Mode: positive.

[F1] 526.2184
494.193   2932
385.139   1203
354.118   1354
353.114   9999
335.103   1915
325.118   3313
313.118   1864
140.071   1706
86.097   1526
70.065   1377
Best ion formula, uncertain: C27H32N3O8+. Retention 180 s.
Assigned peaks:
- m/z 494.193 C26H28N3O7+ (CH4O lost)
- m/z 385.139 C20H21N2O6+ (C7H11NO2 lost)
- m/z 353.114 C19H17N2O5+ (C8H15NO3 lost)
- m/z 335.103 C19H15N2O4+ (C8H17NO4 lost)
- m/z 325.118 C18H17N2O4+
- m/z 313.118 C17H17N2O4+
- m/z 140.071 C7H10NO2+
- m/z 86.097 C5H12N+
- m/z 70.065 C4H8N+

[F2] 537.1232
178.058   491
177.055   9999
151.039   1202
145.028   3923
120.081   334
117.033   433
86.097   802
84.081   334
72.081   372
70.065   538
Best ion formula, uncertain: C24H25O14+. Retention 164 s.
Assigned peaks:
- m/z 177.055 C10H9O3+
- m/z 151.039 C8H7O3+
- m/z 145.028 C9H5O2+
- m/z 117.033 C8H5O+

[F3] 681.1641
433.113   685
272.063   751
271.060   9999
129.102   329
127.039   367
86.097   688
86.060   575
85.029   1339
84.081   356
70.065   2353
Fragments with one fitting formula: 86.097 C5H12N+, 86.060 C4H8NO+, 85.029 C4H5O2+, 70.065 C4H8N+. Commonly read as 70.065 (proline immonium), though other structures fit. Retention 168 s.

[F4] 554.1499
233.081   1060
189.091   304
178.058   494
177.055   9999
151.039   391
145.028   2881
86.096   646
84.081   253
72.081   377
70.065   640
C24H28NO14+; most likely C24H24O14 as [M+NH4]+. No structure assigned. Retention 174 s.
Chance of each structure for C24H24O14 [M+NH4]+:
- 0.07 COc1cc(C=CC(=O)OC(C(O)C(=O)O)C(O)C(OC(=O)c2ccc(O)c(OC)c2)C(=O)O)ccc1O (in silico)
- 0.06 COc1cc(C=CC(=O)OC(C(=O)O)C(O)C(O)C(OC(=O)c2ccc(O)c(OC)c2)C(=O)O)ccc1O (in silico)
- 0.87 not listed
Assigned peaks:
- m/z 233.081 C13H13O4+
- m/z 177.055 C10H9O3+
- m/z 145.028 C9H5O2+

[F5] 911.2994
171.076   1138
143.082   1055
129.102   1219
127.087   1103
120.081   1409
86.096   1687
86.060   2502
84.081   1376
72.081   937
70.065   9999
Fragments with one fitting formula: 171.076 C7H11N2O3+, 143.082 C6H11N2O2+, 127.087 C6H11N2O+, 120.081 C8H10N+, 86.096 C5H12N+, 86.060 C4H8NO+, 84.081 C5H10N+, 72.081 C4H10N+, 70.065 C4H8N+. Commonly read as 86.096 (leucine or isoleucine immonium), 70.065 (proline immonium), though other structures fit. Retention 176 s.

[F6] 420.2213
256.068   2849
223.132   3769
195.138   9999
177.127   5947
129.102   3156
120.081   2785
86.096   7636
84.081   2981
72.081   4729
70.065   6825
Best ion formula, uncertain: C19H34NO9+. Retention 174 s.
Assigned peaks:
- m/z 223.132 C13H19O3+ (C6H15NO6 lost)
- m/z 195.138 C12H19O2+
- m/z 177.127 C12H17O+

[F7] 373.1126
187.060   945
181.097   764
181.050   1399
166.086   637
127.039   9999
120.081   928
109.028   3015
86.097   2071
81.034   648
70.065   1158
Fragments with one fitting formula: 127.039 C6H7O3+, 120.081 C8H10N+, 109.028 C6H5O2+, 86.097 C5H12N+, 81.034 C5H5O+, 70.065 C4H8N+. Commonly read as 86.097 (leucine or isoleucine immonium), though other structures fit. Retention 170 s.

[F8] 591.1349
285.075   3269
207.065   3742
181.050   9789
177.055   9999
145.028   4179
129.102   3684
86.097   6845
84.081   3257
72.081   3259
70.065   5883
Fragments with one fitting formula: 86.097 C5H12N+, 84.081 C5H10N+, 72.081 C4H10N+, 70.065 C4H8N+. Commonly read as 84.081 (lysine or pipecolate immonium), 70.065 (proline immonium), though other structures fit. Retention 190 s.

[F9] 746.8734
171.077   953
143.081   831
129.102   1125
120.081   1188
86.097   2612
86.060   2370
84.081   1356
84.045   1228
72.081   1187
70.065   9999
Fragments with one fitting formula: 171.077 C7H11N2O3+, 143.081 C6H11N2O2+, 120.081 C8H10N+, 86.097 C5H12N+, 86.060 C4H8NO+, 84.081 C5H10N+, 84.045 C4H6NO+, 72.081 C4H10N+, 70.065 C4H8N+. Commonly read as 86.097 (leucine or isoleucine immonium), 70.065 (proline immonium), though other structures fit. Retention 176 s.

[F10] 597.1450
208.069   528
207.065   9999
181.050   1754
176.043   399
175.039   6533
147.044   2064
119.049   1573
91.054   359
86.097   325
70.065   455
Best ion formula, uncertain: C26H29O16+. Class: Organooxygen compounds. Retention 161 s.
Assigned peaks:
- m/z 207.065 C11H11O4+
- m/z 181.050 C9H9O4+
- m/z 175.039 C10H7O3+
- m/z 147.044 C9H7O2+
- m/z 119.049 C8H7O+

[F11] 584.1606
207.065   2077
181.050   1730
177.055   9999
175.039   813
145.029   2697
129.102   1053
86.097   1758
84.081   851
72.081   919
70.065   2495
Best ion formula, uncertain: C25H30NO15+. Retention 163 s.
Assigned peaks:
- m/z 207.065 C11H11O4+
- m/z 181.050 C9H9O4+
- m/z 177.055 C10H9O3+
- m/z 175.039 C10H7O3+
- m/z 145.029 C9H5O2+

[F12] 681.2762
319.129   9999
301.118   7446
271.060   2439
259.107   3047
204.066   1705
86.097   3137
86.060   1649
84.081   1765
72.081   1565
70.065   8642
Fragments with one fitting formula: 86.097 C5H12N+, 86.060 C4H8NO+, 84.081 C5H10N+, 72.081 C4H10N+, 70.065 C4H8N+. Commonly read as 86.097 (leucine or isoleucine immonium), 84.081 (lysine or pipecolate immonium), 70.065 (proline immonium), though other structures fit. Retention 174 s.

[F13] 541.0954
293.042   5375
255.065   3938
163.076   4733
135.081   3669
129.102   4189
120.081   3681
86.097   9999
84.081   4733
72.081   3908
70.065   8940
Fragments with one fitting formula: 135.081 C9H11O+, 120.081 C8H10N+, 86.097 C5H12N+, 84.081 C5H10N+, 72.081 C4H10N+, 70.065 C4H8N+. Commonly read as 120.081 (phenylalanine immonium), 86.097 (leucine or isoleucine immonium), 84.081 (lysine or pipecolate immonium), though other structures fit. Retention 173 s.

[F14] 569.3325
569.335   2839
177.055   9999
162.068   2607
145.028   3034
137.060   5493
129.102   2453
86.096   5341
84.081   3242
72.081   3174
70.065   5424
Fragments with one fitting formula: 86.096 C5H12N+, 84.081 C5H10N+, 72.081 C4H10N+, 70.065 C4H8N+. Commonly read as 86.096 (leucine or isoleucine immonium), 84.081 (lysine or pipecolate immonium), 70.065 (proline immonium), though other structures fit. Retention 162 s.

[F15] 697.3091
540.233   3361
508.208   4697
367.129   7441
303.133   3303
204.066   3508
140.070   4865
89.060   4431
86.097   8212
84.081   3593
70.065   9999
Fragments with one fitting formula: 89.060 C4H9O2+, 86.097 C5H12N+, 84.081 C5H10N+, 70.065 C4H8N+. Commonly read as 89.060 (polyethylene glycol unit), 86.097 (leucine or isoleucine immonium), 84.081 (lysine or pipecolate immonium), though other structures fit. Retention 192 s.

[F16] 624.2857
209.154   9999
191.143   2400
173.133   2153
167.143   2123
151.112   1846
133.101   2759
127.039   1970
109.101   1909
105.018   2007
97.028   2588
[M+NH4]+ of C27H42O15; a weak lead is CC(CCC1C(CO)=CC(=O)CC1(C)C)OC1OC(COC(=O)CC(=O)O)C(O)C(O)C1OC1OCC(O)(CO)C1O or something close to it. Retention 169 s.
Chance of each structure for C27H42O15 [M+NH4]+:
- 0.23 CC(CCC1C(CO)=CC(=O)CC1(C)C)OC1OC(COC(=O)CC(=O)O)C(O)C(O)C1OC1OCC(O)(CO)C1O
- 0.77 not listed
Assigned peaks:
- m/z 209.154 C13H21O2+
- m/z 191.143 C13H19O+
- m/z 173.133 C13H17+
- m/z 167.143 C11H19O+
- m/z 151.112 C10H15O+
- m/z 133.101 C10H13+
- m/z 127.039 C6H7O3+
- m/z 109.101 C8H13+
- m/z 105.018 C3H5O4+
- m/z 97.028 C5H5O2+

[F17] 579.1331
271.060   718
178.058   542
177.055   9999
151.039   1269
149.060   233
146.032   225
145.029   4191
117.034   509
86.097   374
Best ion formula, uncertain: C26H27O15+. Retention 190 s.
Assigned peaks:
- m/z 271.060 C15H11O5+
- m/z 177.055 C10H9O3+
- m/z 151.039 C8H7O3+
- m/z 145.029 C9H5O2+
- m/z 117.034 C8H5O+

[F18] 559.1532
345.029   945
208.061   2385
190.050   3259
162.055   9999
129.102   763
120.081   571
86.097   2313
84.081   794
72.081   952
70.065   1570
Fragments with one fitting formula: 120.081 C8H10N+, 86.097 C5H12N+, 84.081 C5H10N+, 72.081 C4H10N+, 70.065 C4H8N+. Commonly read as 86.097 (leucine or isoleucine immonium), 70.065 (proline immonium), though other structures fit. Retention 183 s.

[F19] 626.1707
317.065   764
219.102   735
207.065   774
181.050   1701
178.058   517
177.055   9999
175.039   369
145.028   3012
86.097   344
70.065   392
C27H32NO16+; most likely C27H28O16 as [M+NH4]+. No structure assigned. Retention 189 s.
Assigned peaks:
- m/z 317.065 C16H13O7+
- m/z 219.102 C13H15O3+
- m/z 207.065 C11H11O4+
- m/z 181.050 C9H9O4+
- m/z 177.055 C10H9O3+
- m/z 145.028 C9H5O2+

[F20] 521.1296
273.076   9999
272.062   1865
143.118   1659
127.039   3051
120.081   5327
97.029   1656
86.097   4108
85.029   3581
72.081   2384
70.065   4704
Fragments with one fitting formula: 120.081 C8H10N+, 97.029 C5H5O2+, 86.097 C5H12N+, 85.029 C4H5O2+, 72.081 C4H10N+, 70.065 C4H8N+. Commonly read as 120.081 (phenylalanine immonium), 86.097 (leucine or isoleucine immonium), 70.065 (proline immonium), though other structures fit. Retention 191 s.

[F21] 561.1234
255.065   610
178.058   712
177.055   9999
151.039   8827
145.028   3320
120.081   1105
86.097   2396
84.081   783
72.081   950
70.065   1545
Fragments with one fitting formula: 120.081 C8H10N+, 86.097 C5H12N+, 84.081 C5H10N+, 72.081 C4H10N+, 70.065 C4H8N+. Commonly read as 86.097 (leucine or isoleucine immonium), 70.065 (proline immonium), though other structures fit. Retention 192 s.

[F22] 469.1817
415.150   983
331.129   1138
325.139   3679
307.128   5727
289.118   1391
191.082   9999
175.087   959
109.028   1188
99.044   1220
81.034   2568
Best ion formula, uncertain: C21H29N2O10+. Retention 177 s.
Assigned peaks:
- m/z 415.150 C21H23N2O7+ (3 H2O lost)
- m/z 331.129 C17H19N2O5+ (C4H10O5 lost)
- m/z 325.139 C15H21N2O6+ (C6H8O4 lost)
- m/z 307.128 C15H19N2O5+ (C6H10O5 lost)
- m/z 289.118 C15H17N2O4+ (C6H12O6 lost)
- m/z 191.082 C10H11N2O2+
- m/z 175.087 C10H11N2O+
- m/z 109.028 C6H5O2+
- m/z 99.044 C5H7O2+
- m/z 81.034 C5H5O+

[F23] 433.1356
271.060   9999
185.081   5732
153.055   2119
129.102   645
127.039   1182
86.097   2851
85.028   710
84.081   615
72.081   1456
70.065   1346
Fragments with one fitting formula: 127.039 C6H7O3+, 86.097 C5H12N+, 85.028 C4H5O2+, 84.081 C5H10N+, 72.081 C4H10N+, 70.065 C4H8N+. Commonly read as 86.097 (leucine or isoleucine immonium), though other structures fit. Tentative formulas, best first: C19H21N4O8+ 0.41. Retention 164 s.

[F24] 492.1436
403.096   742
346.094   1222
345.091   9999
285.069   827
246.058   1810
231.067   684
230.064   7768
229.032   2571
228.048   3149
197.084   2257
Tentative formulas, best first: C22H26N3O8S+ 0.13. Retention 189 s.

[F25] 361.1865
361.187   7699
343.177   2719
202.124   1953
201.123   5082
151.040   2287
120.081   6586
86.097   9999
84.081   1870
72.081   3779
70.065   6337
Best ion formula, uncertain: C18H25N4O4+. Retention 165 s.
Assigned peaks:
- m/z 361.187 C18H25N4O4+ precursor
- m/z 343.177 C18H23N4O3+ (H2O lost)
- m/z 202.124 C13H16NO+ (C5H9N3O3 lost)
- m/z 201.123 C9H17N2O3+ (C9H8N2O lost)
- m/z 151.040 C8H7O3+
- m/z 120.081 C8H10N+
- m/z 86.097 C5H12N+
- m/z 84.081 C5H10N+
- m/z 72.081 C4H10N+
- m/z 70.065 C4H8N+

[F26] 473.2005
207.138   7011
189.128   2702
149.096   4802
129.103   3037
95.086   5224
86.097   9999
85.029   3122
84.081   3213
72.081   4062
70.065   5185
Mass differences fit C12H20O10 to 149.096. Fragments with one fitting formula: 149.096 C10H13O+, 129.103 C6H13N2O+, 95.086 C7H11+, 86.097 C5H12N+, 85.029 C4H5O2+, 84.081 C5H10N+, 72.081 C4H10N+, 70.065 C4H8N+. Commonly read as 86.097 (leucine or isoleucine immonium), 84.081 (lysine or pipecolate immonium), 70.065 (proline immonium), though other structures fit. Retention 165 s.

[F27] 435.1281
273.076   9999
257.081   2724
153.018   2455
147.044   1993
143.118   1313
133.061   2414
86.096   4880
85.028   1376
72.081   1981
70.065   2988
Mass differences fit C6H10O5 to 273.076. Fragments with one fitting formula: 143.118 C7H15N2O+, 86.096 C5H12N+, 85.028 C4H5O2+, 72.081 C4H10N+, 70.065 C4H8N+. Commonly read as 86.096 (leucine or isoleucine immonium), 70.065 (proline immonium), though other structures fit. Retention 174 s.

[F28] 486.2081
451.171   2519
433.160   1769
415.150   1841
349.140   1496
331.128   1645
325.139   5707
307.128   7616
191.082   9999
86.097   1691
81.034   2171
C21H32N3O10+; most likely C21H28N2O10 as [M+NH4]+. No structure assigned. Retention 177 s.
Assigned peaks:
- m/z 451.171 C21H27N2O9+ (H2O + NH3 lost)
- m/z 433.160 C21H25N2O8+ (2 H2O + NH3 lost)
- m/z 415.150 C21H23N2O7+ (H9NO3 lost)
- m/z 349.140 C17H21N2O6+ (C4H11NO4 lost)
- m/z 331.128 C14H21NO8+•
- m/z 325.139 C15H21N2O6+ (C6H11NO4 lost)
- m/z 307.128 C15H19N2O5+ (C6H13NO5 lost)
- m/z 191.082 C10H11N2O2+
- m/z 86.097 C5H12N+
- m/z 81.034 C5H5O+

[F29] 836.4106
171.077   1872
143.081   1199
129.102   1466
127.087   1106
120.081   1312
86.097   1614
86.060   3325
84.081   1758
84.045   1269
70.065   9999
Fragments with one fitting formula: 171.077 C7H11N2O3+, 143.081 C6H11N2O2+, 129.102 C6H13N2O+, 127.087 C6H11N2O+, 120.081 C8H10N+, 86.097 C5H12N+, 86.060 C4H8NO+, 84.081 C5H10N+, 84.045 C4H6NO+, 70.065 C4H8N+. Commonly read as 86.097 (leucine or isoleucine immonium), 84.081 (lysine or pipecolate immonium), 70.065 (proline immonium), though other structures fit. Retention 164 s.

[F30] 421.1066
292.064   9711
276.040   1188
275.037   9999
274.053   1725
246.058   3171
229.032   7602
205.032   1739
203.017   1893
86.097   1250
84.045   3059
C19H21N2O7S+; most likely C19H20N2O7S as [M+H]+. No structure assigned. Retention 188 s.
Chance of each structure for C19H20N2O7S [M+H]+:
- 0.15 CC1=C(SCC(NC(=O)CCC(N)C(=O)O)C(=O)O)C(=O)c2ccccc2C1=O (in silico)
- 0.03 NC(CCC(=O)SCC(N=Cc1cc(O)c2ccccc2c1O)C(=O)O)C(=O)O (in silico)
- 0.03 NC(CCC(=O)NC(CSCC1=CC(=O)c2ccccc2C1=O)C(=O)O)C(=O)O (in silico)
- 0.79 not listed
Assigned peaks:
- m/z 292.064 C14H14NO4S+ (C5H7NO3 lost)
- m/z 275.037 C14H11O4S+ (C5H10N2O3 lost)
- m/z 274.053 C14H12NO3S+ (C5H9NO4 lost)
- m/z 246.058 C13H12NO2S+ (C6H9NO5 lost)
- m/z 229.032 C13H9O2S+ (C6H12N2O5 lost)
- m/z 205.032 C11H9O2S+
- m/z 203.017 C11H7O2S+
- m/z 86.097 C5H12N+
- m/z 84.045 C4H6NO+
